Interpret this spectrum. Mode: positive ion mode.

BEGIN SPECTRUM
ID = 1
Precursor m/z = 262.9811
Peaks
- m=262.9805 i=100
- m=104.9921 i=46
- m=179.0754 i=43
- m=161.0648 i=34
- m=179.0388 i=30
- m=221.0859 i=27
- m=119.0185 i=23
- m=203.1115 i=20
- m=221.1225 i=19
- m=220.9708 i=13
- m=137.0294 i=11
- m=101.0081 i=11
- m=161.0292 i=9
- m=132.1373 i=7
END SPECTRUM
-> Losses from the precursor: C2H2O to 220.9708. Retention 17.8 min.

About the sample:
Organism: Mus musculus
Preparation in this study: Plasma from 10-month-old offspring analysed by untargeted QTOF LC-MS; pooled plasma, experiment pool and lipid standard runs included.
Study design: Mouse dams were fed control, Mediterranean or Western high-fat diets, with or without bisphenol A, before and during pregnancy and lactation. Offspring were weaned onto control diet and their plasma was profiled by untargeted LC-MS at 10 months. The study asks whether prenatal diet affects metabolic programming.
Time: 10 months
Treatment: maternal control diet, no BPA
Material: plasma
Dataset: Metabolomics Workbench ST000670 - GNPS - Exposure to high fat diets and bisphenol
